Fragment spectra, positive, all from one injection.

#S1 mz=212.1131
(85.029,1.00) C4H5O2+
(91.039,0.58) C3H7O3+
(97.029,0.39) C5H5O2+
(99.044,0.09) C5H7O2+
(127.039,0.55) C6H7O3+
(145.050,0.69) C6H9O4+
(163.060,0.45) C6H11O5+
Interpretation: Tentatively Methyl beta-galactoside, COC1OC(CO)C(O)C(O)C1O or a related isomer (C7H14O6, [M+NH4]+). Likely class: Organooxygen compounds. Retention time: 47 s.
Candidates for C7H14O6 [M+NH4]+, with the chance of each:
- Methyl beta-galactoside, COC1OC(CO)C(O)C(O)C1O: 51%
- 1-(5-hydroxy-4-methoxy-1,3-dioxan-2-yl)ethane-1,2-diol, COC1OC(C(O)CO)OCC1O: 11%
- other: 38%

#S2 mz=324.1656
(91.892,0.14)
(97.029,0.14) C5H5O2+
(112.051,0.91)
(116.070,0.22) C5H10NO2+
(122.095,0.15)
(126.055,0.20) C6H8NO2+
(130.086,0.39) C6H12NO2+
(149.025,0.18)
(181.050,0.13)
(261.110,0.15)
(274.127,0.17)
(289.146,0.14)
(292.139,1.00) C12H22NO7+
(307.156,0.25)
Interpretation: C13H26NO8+; most likely C13H25NO8 as [M+H]+. No structure assigned. This scan alone may not settle the call. Retention time: 51 s.

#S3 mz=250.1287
(84.045,0.19) C4H6NO+
(98.060,0.19) C5H8NO+
(111.044,0.17) C6H7O2+
(126.055,0.59) C6H8NO2+
(138.055,1.00) C7H8NO2+
(140.071,0.26) C7H10NO2+
(141.055,0.15) C7H9O3+
(144.066,0.16) C6H10NO3+
(158.082,0.28) C7H12NO3+
(168.066,0.25) C8H10NO3+
(182.081,0.36) C9H12NO3+
(186.076,0.17) C8H12NO4+
(200.092,0.46) C9H14NO4+
(218.103,0.44) C9H16NO5+
Interpretation: Tentatively COC1OC(CO)C(OC)C(O)C1NC(C)=O or a related isomer (C10H19NO6, [M+H]+). Likely class: Organooxygen compounds. Retention time: 63 s.

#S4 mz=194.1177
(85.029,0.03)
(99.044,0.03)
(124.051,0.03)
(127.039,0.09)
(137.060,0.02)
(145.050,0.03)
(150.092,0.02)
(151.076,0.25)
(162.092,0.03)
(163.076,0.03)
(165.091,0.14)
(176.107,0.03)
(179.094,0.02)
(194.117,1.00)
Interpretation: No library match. No formula scored well. Mass differences fit H2O to 176.107, CH5N to 163.076, CH4O to 162.092. Small ions: 165.091 C10H13O2+, 151.076 C9H11O2+, 150.092 C9H12NO+, 137.060 C8H9O2+, 124.051 C5H6N3O+, 99.044 C5H7O2+, 85.029 C4H5O2+. Retention time: 64 s.

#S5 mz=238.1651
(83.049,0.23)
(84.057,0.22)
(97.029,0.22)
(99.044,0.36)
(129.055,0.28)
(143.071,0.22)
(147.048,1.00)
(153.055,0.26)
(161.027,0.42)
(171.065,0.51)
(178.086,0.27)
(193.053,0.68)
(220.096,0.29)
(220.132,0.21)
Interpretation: Best ion formula, uncertain: C10H24NO5+. Another ion of the same compound would help confirm this. Retention time: 67 s.

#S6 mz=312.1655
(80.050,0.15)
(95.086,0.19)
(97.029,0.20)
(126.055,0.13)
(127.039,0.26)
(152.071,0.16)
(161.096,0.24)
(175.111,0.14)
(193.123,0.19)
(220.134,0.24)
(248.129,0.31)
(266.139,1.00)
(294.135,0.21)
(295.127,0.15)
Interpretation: The ion is C12H26NO8+. Another ion of the same compound would help confirm this. Retention time: 71 s.

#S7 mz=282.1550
(95.049,0.23) C6H7O+
(97.029,0.34) C5H5O2+
(113.060,0.19) C6H9O2+
(125.060,0.23) C7H9O2+
(127.039,0.32) C6H7O3+
(151.076,0.35) C9H11O2+
(155.070,0.21) C8H11O3+
(169.086,0.32) C9H13O3+
(197.045,0.28)
(197.081,1.00) C10H13O4+
(215.092,0.42) C10H15O5+
(236.128,0.20)
(264.120,0.28)
(265.120,0.41)
Interpretation: Best ion formula, uncertain: C11H24NO7+. Retention time: 74 s.

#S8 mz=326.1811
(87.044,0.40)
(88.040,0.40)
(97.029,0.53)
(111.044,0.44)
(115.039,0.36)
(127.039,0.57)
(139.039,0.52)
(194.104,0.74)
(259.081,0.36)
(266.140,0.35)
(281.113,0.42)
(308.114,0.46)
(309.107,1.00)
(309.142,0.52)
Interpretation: Best ion formula, uncertain: C13H28NO8+. The call may need more than this one scan. Retention time: 77 s.

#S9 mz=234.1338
(83.049,0.40) C5H7O+
(97.065,0.31) C6H9O+
(99.044,1.00) C5H7O2+
(110.060,0.30) C6H8NO+
(111.044,0.62) C6H7O2+
(124.076,0.30) C7H10NO+
(125.060,0.84) C7H9O2+
(128.071,0.47) C6H10NO2+
(142.086,0.74) C7H12NO2+
(166.087,0.32) C9H12NO2+
(170.081,0.40) C8H12NO3+
(184.097,0.45) C9H14NO3+
(202.107,0.65) C9H16NO4+
(217.108,0.45) C10H17O5+
Interpretation: Tentatively N-(4-hydroxy-2,5-dimethoxy-6-methyloxan-3-yl)acetamide, COC1OC(C)C(OC)C(O)C1NC(C)=O or a related isomer (C10H19NO5, [M+H]+). Likely class: Organooxygen compounds. Retention time: 77 s.

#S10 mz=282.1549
(88.112,0.19)
(95.049,0.19) C6H7O+
(97.029,0.30) C5H5O2+
(127.039,0.30) C6H7O3+
(151.076,0.36) C9H11O2+
(179.071,0.27) C10H11O3+
(197.044,0.22)
(197.081,1.00) C10H13O4+
(215.092,0.40) C10H15O5+
(237.125,0.21)
(264.084,0.23)
(264.120,0.27)
(264.165,0.22)
(265.119,0.32)
Interpretation: Best ion formula, uncertain: C11H24NO7+. Retention time: 80 s.

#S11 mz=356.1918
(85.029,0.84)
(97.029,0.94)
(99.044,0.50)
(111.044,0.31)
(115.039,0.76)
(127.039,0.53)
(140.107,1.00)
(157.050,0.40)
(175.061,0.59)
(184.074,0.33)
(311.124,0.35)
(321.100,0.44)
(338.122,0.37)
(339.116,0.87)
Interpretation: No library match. No formula scored well. Small ions: 140.107 C8H14NO+, 127.039 C6H7O3+, 115.039 C5H7O3+, 111.044 C6H7O2+, 99.044 C5H7O2+, 97.029 C5H5O2+, 85.029 C4H5O2+. Retention time: 81 s.

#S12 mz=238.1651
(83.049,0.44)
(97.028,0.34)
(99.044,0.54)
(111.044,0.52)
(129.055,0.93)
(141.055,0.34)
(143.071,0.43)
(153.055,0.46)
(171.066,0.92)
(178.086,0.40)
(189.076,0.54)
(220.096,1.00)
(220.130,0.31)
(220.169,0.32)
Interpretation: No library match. No formula scored well. Retention time: 81 s.

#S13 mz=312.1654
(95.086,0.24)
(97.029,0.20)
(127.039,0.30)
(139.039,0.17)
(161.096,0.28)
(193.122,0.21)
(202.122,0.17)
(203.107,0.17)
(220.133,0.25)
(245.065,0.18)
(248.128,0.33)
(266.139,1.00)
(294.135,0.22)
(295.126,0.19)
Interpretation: Best ion formula, uncertain: C12H26NO8+. Another ion of the same compound would help confirm this. Retention time: 82 s.

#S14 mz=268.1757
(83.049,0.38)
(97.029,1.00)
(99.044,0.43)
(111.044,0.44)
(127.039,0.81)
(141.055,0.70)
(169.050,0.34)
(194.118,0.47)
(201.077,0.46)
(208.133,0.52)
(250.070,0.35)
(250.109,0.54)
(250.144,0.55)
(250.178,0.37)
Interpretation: Best ion formula, uncertain: C11H26NO6+. The call may need more than this one scan. Retention time: 85 s.

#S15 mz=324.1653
(84.045,0.36) C4H6NO+
(85.029,0.29) C4H5O2+
(98.060,0.27) C5H8NO+
(111.044,0.35) C6H7O2+
(116.071,0.60) C5H10NO2+
(127.039,0.30) C6H7O3+
(146.081,0.33) C6H12NO3+
(274.129,0.35) C12H20NO6+
(279.135,0.45)
(292.141,1.00)
(306.101,0.37)
(306.145,0.43)
(307.092,0.27)
(307.129,0.89)
Interpretation: C13H26NO8+; most likely C13H25NO8 as [M+H]+. No structure assigned. This scan alone may not settle the call. Retention time: 85 s.

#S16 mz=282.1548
(95.049,0.15) C6H7O+
(97.029,0.25) C5H5O2+
(111.044,0.16) C6H7O2+
(127.039,0.22) C6H7O3+
(137.060,0.14) C8H9O2+
(151.075,0.32) C9H11O2+
(179.070,0.22) C10H11O3+
(197.044,0.19)
(197.081,1.00) C10H13O4+
(215.056,0.18)
(215.091,0.41) C10H15O5+
(237.124,0.15)
(264.119,0.20)
(265.120,0.25)
Interpretation: Best ion formula, uncertain: C11H24NO7+. Retention time: 87 s.

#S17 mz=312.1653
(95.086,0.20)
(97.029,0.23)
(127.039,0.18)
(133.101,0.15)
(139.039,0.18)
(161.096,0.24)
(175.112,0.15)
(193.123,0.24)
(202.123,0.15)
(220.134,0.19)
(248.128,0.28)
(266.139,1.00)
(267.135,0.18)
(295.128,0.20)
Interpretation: Best ion formula, uncertain: C12H26NO8+. Another ion of the same compound would help confirm this. Retention time: 88 s.

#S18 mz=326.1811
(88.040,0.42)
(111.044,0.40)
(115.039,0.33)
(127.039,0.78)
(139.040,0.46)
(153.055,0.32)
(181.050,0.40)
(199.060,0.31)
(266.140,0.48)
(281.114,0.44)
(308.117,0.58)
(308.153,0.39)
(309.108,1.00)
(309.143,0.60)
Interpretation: Best ion formula, uncertain: C13H28NO8+. The call may need more than this one scan. Retention time: 89 s.

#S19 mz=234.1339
(83.049,0.54) C5H7O+
(99.044,0.71) C5H7O2+
(110.060,0.45) C6H8NO+
(111.044,0.53) C6H7O2+
(124.076,0.33) C7H10NO+
(125.060,0.52) C7H9O2+
(128.071,0.62) C6H10NO2+
(140.071,0.48) C7H10NO2+
(142.087,0.94) C7H12NO2+
(160.097,0.40) C7H14NO3+
(170.081,0.47) C8H12NO3+
(184.097,0.64) C9H14NO3+
(202.107,1.00) C9H16NO4+
(217.108,0.32) C10H17O5+
Interpretation: Tentatively N-(4-hydroxy-2,5-dimethoxy-6-methyloxan-3-yl)acetamide, COC1OC(C)C(OC)C(O)C1NC(C)=O or a related isomer (C10H19NO5, [M+H]+). Likely class: Organooxygen compounds. Retention time: 90 s.

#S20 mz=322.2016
(83.061,0.02)
(95.060,0.02)
(123.104,0.03)
(126.055,0.03) C6H8NO2+
(138.055,0.11) C7H8NO2+
(144.066,0.02) C6H10NO3+
(168.066,0.03) C8H10NO3+
(186.076,0.02) C8H12NO4+
(192.175,0.03) C13H22N+
(196.007,0.03)
(278.060,0.03)
(290.122,0.02)
(290.157,0.02)
(322.202,1.00) C18H28NO4+ precursor
Interpretation: Best ion formula, uncertain: C18H28NO4+. This scan alone may not settle the call. Retention time: 90 s.

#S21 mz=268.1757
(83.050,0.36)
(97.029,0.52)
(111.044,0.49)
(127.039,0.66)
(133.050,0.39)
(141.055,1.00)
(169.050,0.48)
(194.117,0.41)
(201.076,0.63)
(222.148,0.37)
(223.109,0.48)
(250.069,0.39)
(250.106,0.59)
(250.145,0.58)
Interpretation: Best ion formula, uncertain: C11H26NO6+. The call may need more than this one scan. Retention time: 91 s.

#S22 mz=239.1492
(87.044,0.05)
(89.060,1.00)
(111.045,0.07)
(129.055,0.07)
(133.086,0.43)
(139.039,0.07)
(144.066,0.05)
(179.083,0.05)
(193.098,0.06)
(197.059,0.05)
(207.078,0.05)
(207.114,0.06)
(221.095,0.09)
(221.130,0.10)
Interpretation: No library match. Ranked ion formulas (unconfirmed): C10H23O6+ 0.61. The first would be C10H22O6 as [M+H]+. If C10H23O6+: main product ions: 133.086 C6H13O3+, 129.055 C6H9O3+, 111.045 C6H7O2+, 89.060 C4H9O2+, 87.044 C4H7O2+. Retention time: 93 s.

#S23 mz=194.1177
(121.089,0.05) C8H11N+•
(134.097,0.01) C9H12N+
(135.044,0.03) C8H7O2+
(147.117,0.01)
(148.076,0.02) C9H10NO+
(148.112,0.01) C10H14N+
(152.057,0.01)
(152.071,0.01) C8H10NO2+
(162.092,0.02) C10H12NO+
(166.087,0.03) C9H12NO2+
(170.973,0.01)
(176.071,0.03)
(176.107,0.03) C11H14NO+
(194.118,1.00) C11H16NO2+ precursor
Interpretation: C11H16NO2+; most likely C11H15NO2 as [M+H]+. No structure assigned. Retention time: 93 s.

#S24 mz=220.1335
(82.065,0.03) C5H8N+
(83.049,0.06) C5H7O+
(84.045,0.07) C4H6NO+
(98.060,0.02) C5H8NO+
(110.060,0.05) C6H8NO+
(111.044,0.16) C6H7O2+
(113.060,0.02) C6H9O2+
(126.055,0.10) C6H8NO2+
(128.071,0.22) C6H10NO2+
(152.071,0.03) C8H10NO2+
(156.066,0.02)
(170.081,0.34)
(188.092,0.08)
(220.134,1.00) C13H18NO2+ precursor
Interpretation: C13H18NO2+; most likely C13H17NO2 as [M+H]+. No structure assigned. Retention time: 94 s.

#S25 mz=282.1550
(95.049,0.10) C6H7O+
(97.029,0.13) C5H5O2+
(109.065,0.09) C7H9O+
(123.081,0.09) C8H11O+
(151.076,0.31) C9H11O2+
(169.087,0.10) C9H13O3+
(179.071,0.26) C10H11O3+
(197.045,0.11)
(197.081,1.00) C10H13O4+
(215.058,0.09)
(215.092,0.45) C10H15O5+
(233.103,0.10) C10H17O6+
(264.120,0.12)
(265.119,0.15)
Interpretation: Best ion formula, uncertain: C11H24NO7+. Retention time: 94 s.

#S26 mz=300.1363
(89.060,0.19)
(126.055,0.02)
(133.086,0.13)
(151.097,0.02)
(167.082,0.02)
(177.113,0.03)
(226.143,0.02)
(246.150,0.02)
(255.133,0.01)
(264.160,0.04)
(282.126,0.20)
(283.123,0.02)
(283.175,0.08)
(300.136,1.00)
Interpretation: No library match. Ranked ion formulas (unconfirmed): C14H23NO4P+ 0.73; C15H23ClNO3+ 0.23. The first would be C14H22NO4P as [M+H]+. Mass differences fit H2O to 282.126. Small ions: 133.086 C6H13O3+, 126.055 C6H8NO2+, 89.060 C4H9O2+. Often a marker: 133.086 (polyethylene glycol unit), 89.060 (polyethylene glycol unit); isomers are possible. Retention time: 94 s.

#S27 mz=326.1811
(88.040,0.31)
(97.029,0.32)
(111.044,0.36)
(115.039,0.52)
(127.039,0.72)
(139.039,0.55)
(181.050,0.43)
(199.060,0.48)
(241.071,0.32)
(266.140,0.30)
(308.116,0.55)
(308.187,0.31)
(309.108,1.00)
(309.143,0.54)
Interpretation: Best ion formula, uncertain: C13H28NO8+. The call may need more than this one scan. Retention time: 95 s.

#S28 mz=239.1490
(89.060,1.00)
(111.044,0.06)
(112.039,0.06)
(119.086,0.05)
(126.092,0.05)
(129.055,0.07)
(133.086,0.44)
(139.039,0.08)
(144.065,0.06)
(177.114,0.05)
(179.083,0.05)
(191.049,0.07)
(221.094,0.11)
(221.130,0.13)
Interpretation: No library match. Ranked ion formulas (unconfirmed): C10H23O6+ 0.44. Small ions: 133.086 C6H13O3+, 112.039 C5H6NO2+, 89.060 C4H9O2+. Often a marker: 133.086 (polyethylene glycol unit), 89.060 (polyethylene glycol unit); isomers are possible. Retention time: 98 s.

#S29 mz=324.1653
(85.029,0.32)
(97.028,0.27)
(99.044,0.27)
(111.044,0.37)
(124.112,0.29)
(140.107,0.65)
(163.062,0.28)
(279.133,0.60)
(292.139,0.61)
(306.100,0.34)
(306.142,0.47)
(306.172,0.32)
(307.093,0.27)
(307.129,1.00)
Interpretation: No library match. No formula scored well. Mass differences fit CH4O to 292.139. Small ions: 124.112 C8H14N+, 111.044 C6H7O2+, 99.044 C5H7O2+, 97.028 C5H5O2+, 85.029 C4H5O2+. Retention time: 99 s.

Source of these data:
Source given for the study: Ocean Environmental Samples
Mass spectrometer: Q Exactive
Study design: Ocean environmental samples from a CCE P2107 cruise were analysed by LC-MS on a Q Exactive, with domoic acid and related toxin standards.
Run details: setting: ocean, CCE P2107 cruise; method: Q Exactive
Data set: 220420 CCEP2107JA EnvMetabOrbi
Accession: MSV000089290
